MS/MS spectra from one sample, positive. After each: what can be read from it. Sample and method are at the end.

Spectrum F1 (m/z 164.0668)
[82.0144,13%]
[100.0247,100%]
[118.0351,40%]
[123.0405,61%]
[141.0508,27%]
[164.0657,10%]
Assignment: Reads as magnesium adduct ion (MgC6H10N3O+). Estimated probability 0.56. Eluted at 9.1 min.

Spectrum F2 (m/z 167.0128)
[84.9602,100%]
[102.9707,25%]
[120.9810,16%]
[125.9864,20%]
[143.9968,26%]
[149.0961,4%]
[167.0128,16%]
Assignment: Reads as inorganic or metal-containing ion. Estimated probability 0.80. Eluted at 9.1 min.

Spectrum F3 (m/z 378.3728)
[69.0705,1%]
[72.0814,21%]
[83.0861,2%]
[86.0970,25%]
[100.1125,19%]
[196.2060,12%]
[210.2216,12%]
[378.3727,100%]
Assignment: Tentative composition C25H48NO+. Estimated probability 0.69. Eluted at 9.1 min.
Peak formulas, by exact mass: m/z 69.0705 C5H9+; m/z 72.0814 C4H10N+; m/z 83.0861 C6H11+; m/z 86.0970 C5H12N+; m/z 100.1125 C6H14N+; m/z 196.2060 C13H26N+; m/z 210.2216 C14H28N+; m/z 378.3727 C25H48NO+ (precursor)

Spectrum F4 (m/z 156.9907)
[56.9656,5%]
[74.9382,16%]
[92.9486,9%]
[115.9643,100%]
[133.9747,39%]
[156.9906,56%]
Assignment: Reads as inorganic or metal-containing ion. Estimated probability 0.80. Eluted at 9.1 min.

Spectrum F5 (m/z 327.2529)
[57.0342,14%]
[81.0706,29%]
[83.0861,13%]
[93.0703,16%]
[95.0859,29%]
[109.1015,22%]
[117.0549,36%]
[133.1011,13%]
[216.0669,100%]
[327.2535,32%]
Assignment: Likely formula C19H34O4 ([M+H]+, ion C19H35O4+). Estimated probability 0.84. Eluted at 9.1 min.
Peak formulas, by exact mass: m/z 57.0342 C3H5O+; m/z 81.0706 C6H9+; m/z 83.0861 C6H11+; m/z 93.0703 C7H9+; m/z 95.0859 C7H11+; m/z 109.1015 C8H13+; m/z 117.0549 C5H9O3+; m/z 133.1011 C10H13+; m/z 327.2535 C19H35O4+ (precursor)

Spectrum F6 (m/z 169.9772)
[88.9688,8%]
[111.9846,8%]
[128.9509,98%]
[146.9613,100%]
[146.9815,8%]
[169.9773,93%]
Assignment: Reads as inorganic or metal-containing ion. Estimated probability 0.80. Eluted at 9.1 min.

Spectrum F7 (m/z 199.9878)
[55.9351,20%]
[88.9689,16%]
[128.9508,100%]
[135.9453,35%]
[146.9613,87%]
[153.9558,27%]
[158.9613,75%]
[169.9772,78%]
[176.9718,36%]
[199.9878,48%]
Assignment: Reads as inorganic or metal-containing ion. Estimated probability 0.80. Eluted at 9.1 min.

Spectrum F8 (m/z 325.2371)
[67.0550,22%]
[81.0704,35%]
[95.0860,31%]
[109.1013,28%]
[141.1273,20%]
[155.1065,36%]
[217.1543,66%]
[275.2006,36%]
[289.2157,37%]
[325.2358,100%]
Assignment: Mass differences fit 2 H2O to 289.2157. Small ions: 155.1065 C9H15O2+, 141.1273 C9H17O+, 109.1013 C8H13+, 95.0860 C7H11+, 81.0704 C6H9+. Formula: undetermined. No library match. Eluted at 9.2 min.

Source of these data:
Source given for the study: environmental samples
Sample: material: algae extract; method: laboratory 8; extract: PPL solid-phase extraction
Study: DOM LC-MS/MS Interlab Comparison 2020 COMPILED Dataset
